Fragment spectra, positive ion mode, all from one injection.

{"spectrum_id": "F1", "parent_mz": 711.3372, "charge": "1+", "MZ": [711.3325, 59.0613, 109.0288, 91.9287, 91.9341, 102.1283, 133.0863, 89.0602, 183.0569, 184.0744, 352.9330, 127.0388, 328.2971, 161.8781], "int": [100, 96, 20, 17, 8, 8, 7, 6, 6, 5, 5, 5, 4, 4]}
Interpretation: Small ions: 102.1283 C6H16N+, 89.0602 C4H9O2+, 59.0613 C2H7N2+. No formula scored well. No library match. Retention 219 s.

{"spectrum_id": "F2", "parent_mz": 319.2242, "charge": "1+", "MZ": [319.2248, 251.1770, 89.0605, 71.0863, 233.2274, 57.0706, 91.9302, 279.2335, 293.2714, 59.0612, 271.9792, 151.0977, 85.1018, 107.0860], "int": [100, 30, 16, 16, 8, 7, 6, 5, 5, 5, 5, 5, 5, 5], "ion": ["C18H32NaO3+ (precursor)", "", "", "C5H11+", "C17H29+ (loss of CH3NaO3)", "C4H9+", "", "C18H31O2+ (loss of HNaO)", "", "", "", "", "C6H13+", "C8H11+"]}
Interpretation: Tentatively the lipid FA 18:2;O (C18H32O3, [M+Na]+). Another ion of the same compound would help confirm this. Retention 220 s.

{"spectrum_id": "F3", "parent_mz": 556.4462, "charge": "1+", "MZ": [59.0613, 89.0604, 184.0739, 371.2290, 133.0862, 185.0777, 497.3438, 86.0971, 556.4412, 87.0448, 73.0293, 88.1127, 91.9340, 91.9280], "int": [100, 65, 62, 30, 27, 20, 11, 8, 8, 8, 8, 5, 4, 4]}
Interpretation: Small ions: 89.0604 C4H9O2+, 87.0448 C4H7O2+, 86.0971 C5H12N+, 73.0293 C3H5O2+, 59.0613 C2H7N2+. Often a marker: 89.0604 (polyethylene glycol unit); isomers are possible. No formula scored well. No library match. Retention 221 s.

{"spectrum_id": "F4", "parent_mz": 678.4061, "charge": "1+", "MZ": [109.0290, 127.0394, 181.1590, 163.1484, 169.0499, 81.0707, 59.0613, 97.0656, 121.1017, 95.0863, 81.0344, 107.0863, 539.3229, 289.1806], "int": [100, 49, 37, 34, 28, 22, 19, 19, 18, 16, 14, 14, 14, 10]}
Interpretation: Small ions: 121.1017 C9H13+, 107.0863 C8H11+, 95.0863 C7H11+, 81.0707 C6H9+, 59.0613 C2H7N2+. No formula scored well. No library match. Retention 226 s.

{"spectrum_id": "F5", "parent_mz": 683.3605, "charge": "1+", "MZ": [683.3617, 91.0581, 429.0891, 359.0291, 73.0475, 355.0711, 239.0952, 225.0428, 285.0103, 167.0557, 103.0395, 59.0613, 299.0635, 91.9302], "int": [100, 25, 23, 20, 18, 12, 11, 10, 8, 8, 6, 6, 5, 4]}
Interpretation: Likely siloxane background ion. Retention 227 s.

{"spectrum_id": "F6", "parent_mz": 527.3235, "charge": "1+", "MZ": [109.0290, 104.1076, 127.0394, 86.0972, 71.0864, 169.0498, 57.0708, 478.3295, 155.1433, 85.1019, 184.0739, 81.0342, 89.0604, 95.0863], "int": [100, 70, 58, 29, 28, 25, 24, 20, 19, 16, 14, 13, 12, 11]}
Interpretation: Small ions: 104.1076 C5H14NO+, 95.0863 C7H11+, 89.0604 C4H9O2+, 86.0972 C5H12N+, 85.1019 C6H13+, 71.0864 C5H11+, 57.0708 C4H9+. Often a marker: 104.1076 (choline); isomers are possible. No formula scored well. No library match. Retention 233 s.

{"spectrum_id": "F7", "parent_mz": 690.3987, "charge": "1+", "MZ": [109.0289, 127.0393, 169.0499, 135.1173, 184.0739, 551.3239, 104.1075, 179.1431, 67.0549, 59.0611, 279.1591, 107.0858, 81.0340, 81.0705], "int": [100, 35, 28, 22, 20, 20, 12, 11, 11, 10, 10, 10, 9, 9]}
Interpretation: Small ions: 135.1173 C10H15+, 107.0858 C8H11+, 104.1075 C5H14NO+, 81.0705 C6H9+, 67.0549 C5H7+, 59.0611 C2H7N2+. No formula scored well. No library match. Retention 234 s.

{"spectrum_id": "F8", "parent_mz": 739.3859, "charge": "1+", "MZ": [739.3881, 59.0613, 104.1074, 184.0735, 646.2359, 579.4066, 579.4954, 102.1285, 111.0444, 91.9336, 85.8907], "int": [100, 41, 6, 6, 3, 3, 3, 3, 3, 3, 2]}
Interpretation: Small ions: 104.1074 C5H14NO+, 102.1285 C6H16N+, 59.0613 C2H7N2+. No formula scored well. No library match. Retention 242 s.

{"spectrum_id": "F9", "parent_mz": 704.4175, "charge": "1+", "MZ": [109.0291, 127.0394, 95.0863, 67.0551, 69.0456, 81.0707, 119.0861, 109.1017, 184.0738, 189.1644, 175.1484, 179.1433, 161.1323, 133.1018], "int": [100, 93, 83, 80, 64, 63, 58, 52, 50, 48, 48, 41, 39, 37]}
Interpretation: Small ions: 133.1018 C10H13+, 119.0861 C9H11+, 109.1017 C8H13+, 95.0863 C7H11+, 81.0707 C6H9+, 69.0456 C3H5N2+, 67.0551 C5H7+. Candidate ion formulas, none certain: C42H58NO8+ (score 0.15, explains 94%). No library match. Retention 248 s.

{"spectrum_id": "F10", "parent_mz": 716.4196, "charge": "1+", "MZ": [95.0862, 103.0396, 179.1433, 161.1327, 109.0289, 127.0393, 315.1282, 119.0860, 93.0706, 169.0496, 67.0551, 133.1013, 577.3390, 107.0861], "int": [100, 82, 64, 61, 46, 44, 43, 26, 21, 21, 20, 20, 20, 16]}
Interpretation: Small ions: 119.0860 C9H11+, 107.0861 C8H11+, 103.0396 C4H7O3+, 95.0862 C7H11+, 93.0706 C7H9+, 67.0551 C5H7+. Candidate ion formulas, none certain: C36H62NO13+ (score 0.17, explains 96%). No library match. Retention 249 s.

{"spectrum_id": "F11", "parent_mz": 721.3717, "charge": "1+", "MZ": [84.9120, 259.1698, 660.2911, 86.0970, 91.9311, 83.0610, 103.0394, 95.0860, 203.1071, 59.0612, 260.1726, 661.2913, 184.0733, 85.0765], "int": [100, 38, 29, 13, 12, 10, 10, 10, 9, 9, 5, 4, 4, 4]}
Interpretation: Small ions: 103.0394 C4H7O3+, 95.0860 C7H11+, 86.0970 C5H12N+, 83.0610 C4H7N2+, 59.0612 C2H7N2+. No formula scored well. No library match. Retention 250 s.

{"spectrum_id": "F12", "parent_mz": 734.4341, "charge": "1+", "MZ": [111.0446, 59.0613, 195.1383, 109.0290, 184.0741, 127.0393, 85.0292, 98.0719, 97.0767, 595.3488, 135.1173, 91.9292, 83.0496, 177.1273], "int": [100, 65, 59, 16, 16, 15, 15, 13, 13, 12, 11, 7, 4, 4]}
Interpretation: Small ions: 135.1173 C10H15+, 97.0767 C5H9N2+, 85.0292 C4H5O2+, 59.0613 C2H7N2+. No formula scored well. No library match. Retention 251 s.

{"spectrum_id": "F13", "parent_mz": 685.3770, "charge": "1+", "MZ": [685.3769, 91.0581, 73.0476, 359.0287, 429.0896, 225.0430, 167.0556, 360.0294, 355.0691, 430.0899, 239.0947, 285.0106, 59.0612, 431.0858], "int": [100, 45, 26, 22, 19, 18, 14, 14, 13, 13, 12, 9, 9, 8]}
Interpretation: Likely siloxane background ion. Retention 254 s.

{"spectrum_id": "F14", "parent_mz": 666.4357, "charge": "1+", "MZ": [184.0737, 86.0972, 666.4350, 125.0002, 185.0774, 60.0817, 59.0612], "int": [100, 17, 16, 8, 4, 3, 2], "ion": ["", "C5H12N+", "C33H65NO10P+ (precursor)", "C2H6O4P+", "", "", ""]}
Interpretation: Tentatively the lipid PC 25:1;O2 (C33H64NO10P, [M+H]+). Retention 254 s.

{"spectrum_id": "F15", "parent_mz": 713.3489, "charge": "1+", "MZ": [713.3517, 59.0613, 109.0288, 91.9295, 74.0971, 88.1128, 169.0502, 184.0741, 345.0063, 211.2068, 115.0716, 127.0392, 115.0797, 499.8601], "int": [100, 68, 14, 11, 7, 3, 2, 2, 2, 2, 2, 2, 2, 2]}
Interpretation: Small ions: 74.0971 C4H12N+, 59.0613 C2H7N2+. No formula scored well. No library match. Retention 255 s.

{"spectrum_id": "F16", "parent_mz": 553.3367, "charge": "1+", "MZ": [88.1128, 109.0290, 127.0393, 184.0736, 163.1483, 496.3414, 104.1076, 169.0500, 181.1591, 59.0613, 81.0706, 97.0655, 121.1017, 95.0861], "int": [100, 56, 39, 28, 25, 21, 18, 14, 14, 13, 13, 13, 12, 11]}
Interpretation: Small ions: 121.1017 C9H13+, 104.1076 C5H14NO+, 95.0861 C7H11+, 88.1128 C5H14N+, 81.0706 C6H9+, 59.0613 C2H7N2+. Often a marker: 104.1076 (choline); isomers are possible. No formula scored well. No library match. Retention 257 s.

{"spectrum_id": "F17", "parent_mz": 697.3752, "charge": "1+", "MZ": [59.0613, 697.3771], "int": [100, 41], "ion": ["C2H7N2+", "C44H49N4O4+ (precursor)"]}
Interpretation: Best ion formula, uncertain: C44H49N4O4+. Retention 259 s.

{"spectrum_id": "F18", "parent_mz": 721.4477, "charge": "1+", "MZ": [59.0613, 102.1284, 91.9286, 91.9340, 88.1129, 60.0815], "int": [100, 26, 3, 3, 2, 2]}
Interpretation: Small ions: 102.1284 C6H16N+, 59.0613 C2H7N2+. No formula scored well. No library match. Retention 260 s.

{"spectrum_id": "F19", "parent_mz": 541.3388, "charge": "1+", "MZ": [109.0290, 127.0395, 169.0498, 89.0605, 71.0864, 57.0709, 81.0343, 95.0862, 85.1018, 133.0865, 91.9298, 59.0611, 81.0705, 147.0811], "int": [100, 57, 27, 26, 25, 18, 15, 14, 12, 12, 12, 12, 12, 12], "ion": ["C6H5O2+", "C6H7O3+", "C8H9O4+", "C4H9O2+", "C5H11+", "C4H9+", "C5H5O+", "C7H11+", "C6H13+", "C6H13O3+", "", "", "C6H9+", "C10H11O+"]}
Interpretation: Best ion formula, uncertain: C29H49O9+. Retention 262 s.

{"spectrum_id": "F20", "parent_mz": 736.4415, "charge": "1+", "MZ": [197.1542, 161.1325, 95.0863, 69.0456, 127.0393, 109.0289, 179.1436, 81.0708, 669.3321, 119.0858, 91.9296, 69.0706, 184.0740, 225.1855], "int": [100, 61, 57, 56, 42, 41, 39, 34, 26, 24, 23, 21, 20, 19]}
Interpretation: Small ions: 119.0858 C9H11+, 95.0863 C7H11+, 81.0708 C6H9+, 69.0706 C5H9+, 69.0456 C3H5N2+. No formula scored well. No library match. Retention 264 s.

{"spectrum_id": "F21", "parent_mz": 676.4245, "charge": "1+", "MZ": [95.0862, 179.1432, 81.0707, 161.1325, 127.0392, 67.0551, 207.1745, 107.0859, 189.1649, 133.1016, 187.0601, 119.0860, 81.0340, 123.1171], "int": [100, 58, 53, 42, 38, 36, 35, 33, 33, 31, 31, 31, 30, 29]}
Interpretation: Small ions: 133.1016 C10H13+, 123.1171 C9H15+, 119.0860 C9H11+, 107.0859 C8H11+, 95.0862 C7H11+, 81.0707 C6H9+, 67.0551 C5H7+. Candidate ion formulas, none certain: C34H62NO12+ (score 0.14, explains 91%). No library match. Retention 264 s.

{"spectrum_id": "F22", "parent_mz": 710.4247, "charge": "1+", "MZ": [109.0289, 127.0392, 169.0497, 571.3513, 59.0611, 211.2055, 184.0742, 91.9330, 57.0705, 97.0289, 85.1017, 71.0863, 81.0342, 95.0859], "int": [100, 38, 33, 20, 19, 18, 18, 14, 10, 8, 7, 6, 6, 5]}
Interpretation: Small ions: 95.0859 C7H11+, 85.1017 C6H13+, 71.0863 C5H11+, 59.0611 C2H7N2+, 57.0705 C4H9+. No formula scored well. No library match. Retention 266 s.

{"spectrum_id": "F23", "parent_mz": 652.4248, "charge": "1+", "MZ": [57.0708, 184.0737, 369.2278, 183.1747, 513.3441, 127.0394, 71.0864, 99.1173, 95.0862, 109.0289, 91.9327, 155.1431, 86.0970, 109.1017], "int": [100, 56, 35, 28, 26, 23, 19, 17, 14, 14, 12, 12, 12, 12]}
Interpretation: Small ions: 109.1017 C8H13+, 99.1173 C7H15+, 95.0862 C7H11+, 86.0970 C5H12N+, 71.0864 C5H11+, 57.0708 C4H9+. No formula scored well. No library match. Retention 268 s.

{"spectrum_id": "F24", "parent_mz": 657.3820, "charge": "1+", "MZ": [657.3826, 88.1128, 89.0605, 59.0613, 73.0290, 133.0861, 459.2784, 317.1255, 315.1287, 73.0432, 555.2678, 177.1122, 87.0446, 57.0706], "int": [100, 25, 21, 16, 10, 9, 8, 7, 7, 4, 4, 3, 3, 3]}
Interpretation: Small ions: 89.0605 C4H9O2+, 88.1128 C5H14N+, 87.0446 C4H7O2+, 73.0290 C3H5O2+, 59.0613 C2H7N2+, 57.0706 C4H9+. Often a marker: 89.0605 (polyethylene glycol unit); isomers are possible. Candidate ion formulas, none certain: C29H57N2O14+ (score 0.10, explains 84%). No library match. Retention 269 s.

{"spectrum_id": "F25", "parent_mz": 692.4212, "charge": "1+", "MZ": [109.0289, 127.0394, 169.0498, 59.0613, 69.0708, 553.3394, 81.0342, 155.1432, 83.0863, 97.0289, 139.0392, 184.0739, 71.0864, 57.0708], "int": [100, 32, 25, 17, 12, 11, 10, 8, 7, 7, 6, 5, 5, 5], "ion": ["C6H5O2+", "C6H7O3+", "C8H9O4+", "", "C5H9+", "", "C5H5O+", "C10H19O+", "C6H11+", "C5H5O2+", "C7H7O3+", "", "C5H11+", "C4H9+"]}
Interpretation: Best ion formula, uncertain: C34H62NO13+. Retention 271 s.

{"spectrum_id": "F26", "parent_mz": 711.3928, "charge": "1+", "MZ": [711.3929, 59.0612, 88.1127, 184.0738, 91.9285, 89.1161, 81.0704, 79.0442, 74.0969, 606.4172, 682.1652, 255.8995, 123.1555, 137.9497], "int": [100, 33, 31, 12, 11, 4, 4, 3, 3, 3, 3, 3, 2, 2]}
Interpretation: Small ions: 88.1127 C5H14N+, 81.0704 C6H9+, 74.0969 C4H12N+, 59.0612 C2H7N2+. No formula scored well. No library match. Retention 273 s.

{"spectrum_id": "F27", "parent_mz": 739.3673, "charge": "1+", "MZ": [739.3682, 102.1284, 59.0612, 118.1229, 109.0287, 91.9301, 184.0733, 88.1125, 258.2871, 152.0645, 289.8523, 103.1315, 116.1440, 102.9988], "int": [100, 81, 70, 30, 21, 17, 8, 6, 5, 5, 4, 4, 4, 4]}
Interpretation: Small ions: 118.1229 C6H16NO+, 116.1440 C7H18N+, 102.1284 C6H16N+, 88.1125 C5H14N+, 59.0612 C2H7N2+. No formula scored well. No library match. Retention 274 s.

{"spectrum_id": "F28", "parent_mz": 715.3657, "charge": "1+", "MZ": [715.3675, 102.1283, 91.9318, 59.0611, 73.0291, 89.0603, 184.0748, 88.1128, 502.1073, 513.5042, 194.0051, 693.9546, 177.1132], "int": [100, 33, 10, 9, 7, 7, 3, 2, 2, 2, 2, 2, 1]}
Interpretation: Small ions: 102.1283 C6H16N+, 89.0603 C4H9O2+, 88.1128 C5H14N+, 73.0291 C3H5O2+, 59.0611 C2H7N2+. Often a marker: 89.0603 (polyethylene glycol unit); isomers are possible. No formula scored well. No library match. Retention 284 s.

{"spectrum_id": "F29", "parent_mz": 555.3517, "charge": "1+", "MZ": [109.0289, 127.0393, 169.0498, 71.0863, 59.0612, 155.1432, 57.0708, 95.0861, 81.0342, 85.1019, 81.0706, 97.0291, 183.1746, 139.0390], "int": [100, 51, 25, 18, 15, 14, 14, 14, 13, 11, 9, 8, 6, 5], "ion": ["C6H5O2+", "C6H7O3+", "C8H9O4+", "C5H11+", "", "C10H19O+", "C4H9+", "C7H11+", "C5H5O+", "C6H13+", "C6H9+", "C5H5O2+", "C12H23O+", "C7H7O3+"]}
Interpretation: Best ion formula, uncertain: C30H51O9+. Retention 286 s.

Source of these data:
Acquired on: Q-Exactive
Study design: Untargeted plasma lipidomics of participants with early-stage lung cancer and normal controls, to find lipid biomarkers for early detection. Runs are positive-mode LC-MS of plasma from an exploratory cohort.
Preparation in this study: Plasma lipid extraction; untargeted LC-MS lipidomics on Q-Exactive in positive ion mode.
Run type: pooled QC
Title: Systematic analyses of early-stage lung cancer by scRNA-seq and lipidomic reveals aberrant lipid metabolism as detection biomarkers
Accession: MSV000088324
